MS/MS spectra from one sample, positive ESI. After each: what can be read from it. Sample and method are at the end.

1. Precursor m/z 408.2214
155.030 69
157.059 69
166.082 131
173.143 72
218.081 75 (C12H12NO3+)
223.108 134
229.123 87 (C15H17O2+)
256.143 73
257.984 95
260.129 70
274.065 72
295.203 95 (C21H27O+)
303.127 84
306.130 999 (C20H20NS+)
307.135 151
341.234 75
347.238 86
352.236 69
352.288 69
359.179 75
366.937 81
369.236 69
377.696 70
390.213 76 (C22H32NO3S+)
391.201 94
405.262 76
406.209 97
406.289 73
Call: Tentative composition C22H34NO4S+. A better scan would help confirm this. (p = 0.82). RT 3.6 min.

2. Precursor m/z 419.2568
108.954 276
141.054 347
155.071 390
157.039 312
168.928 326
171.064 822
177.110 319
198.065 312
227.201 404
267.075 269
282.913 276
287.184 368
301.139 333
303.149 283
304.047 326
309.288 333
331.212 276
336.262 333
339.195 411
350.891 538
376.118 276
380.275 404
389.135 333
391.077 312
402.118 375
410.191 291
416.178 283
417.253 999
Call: Tentative composition C26H36NaO3+. Another ion of the same compound would help confirm this. RT 6.1 min.

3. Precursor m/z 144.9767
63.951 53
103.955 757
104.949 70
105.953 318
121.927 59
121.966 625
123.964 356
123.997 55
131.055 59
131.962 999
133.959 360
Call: Likely inorganic or metal-containing ion. (p = 0.80). RT 10.5 min.

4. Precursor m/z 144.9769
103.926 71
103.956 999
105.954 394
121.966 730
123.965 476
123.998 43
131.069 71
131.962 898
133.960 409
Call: Likely inorganic or metal-containing ion. (p = 0.80). RT 11.0 min.

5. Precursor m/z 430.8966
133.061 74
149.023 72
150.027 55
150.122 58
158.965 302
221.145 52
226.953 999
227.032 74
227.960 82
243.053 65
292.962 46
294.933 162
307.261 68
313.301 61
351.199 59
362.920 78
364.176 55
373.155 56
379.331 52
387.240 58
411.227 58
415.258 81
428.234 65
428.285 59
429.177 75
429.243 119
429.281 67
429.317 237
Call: Likely inorganic or metal-containing ion. A better scan would help confirm this. (p = 0.72). RT 11.1 min.

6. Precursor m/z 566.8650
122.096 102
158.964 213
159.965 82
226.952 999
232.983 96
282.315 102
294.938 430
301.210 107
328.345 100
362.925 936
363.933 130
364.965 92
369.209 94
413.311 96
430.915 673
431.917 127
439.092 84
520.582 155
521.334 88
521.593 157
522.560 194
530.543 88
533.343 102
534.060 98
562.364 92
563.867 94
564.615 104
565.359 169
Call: Likely inorganic or metal-containing ion. A better scan would help confirm this. (p = 0.68). RT 11.2 min.

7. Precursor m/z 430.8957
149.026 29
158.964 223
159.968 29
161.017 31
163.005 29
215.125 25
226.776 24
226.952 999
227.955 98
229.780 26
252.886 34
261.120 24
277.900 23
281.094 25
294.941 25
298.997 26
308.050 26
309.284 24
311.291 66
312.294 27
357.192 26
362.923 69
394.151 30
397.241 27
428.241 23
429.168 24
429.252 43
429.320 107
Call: Likely inorganic or metal-containing ion. (p = 0.80). RT 11.6 min.

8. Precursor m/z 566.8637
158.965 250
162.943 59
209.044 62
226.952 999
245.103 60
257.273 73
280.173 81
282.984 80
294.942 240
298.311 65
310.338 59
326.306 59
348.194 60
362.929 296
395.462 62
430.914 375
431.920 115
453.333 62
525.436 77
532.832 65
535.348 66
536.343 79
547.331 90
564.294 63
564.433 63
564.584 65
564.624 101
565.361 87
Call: Likely inorganic or metal-containing ion. A better scan would help confirm this. (p = 0.52). RT 12.0 min.

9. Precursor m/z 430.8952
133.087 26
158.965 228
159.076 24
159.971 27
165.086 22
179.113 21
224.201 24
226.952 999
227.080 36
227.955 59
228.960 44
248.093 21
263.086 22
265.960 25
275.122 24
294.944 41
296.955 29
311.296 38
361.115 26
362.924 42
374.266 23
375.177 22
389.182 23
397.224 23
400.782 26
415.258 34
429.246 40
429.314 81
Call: Likely inorganic or metal-containing ion. (p = 0.80). RT 12.2 min.

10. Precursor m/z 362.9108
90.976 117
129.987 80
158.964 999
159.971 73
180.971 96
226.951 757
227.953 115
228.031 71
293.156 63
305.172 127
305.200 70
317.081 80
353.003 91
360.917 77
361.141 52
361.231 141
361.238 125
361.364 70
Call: Likely inorganic or metal-containing ion. (p = 0.80). RT 12.5 min.

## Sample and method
Source: Cyanobacteria
Acquired on: maXis
Preparation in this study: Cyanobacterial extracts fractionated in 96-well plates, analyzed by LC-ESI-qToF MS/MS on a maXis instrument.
This injection: method: LC-ESI-qToF MS/MS, maXis
Title: Cyanobacteria
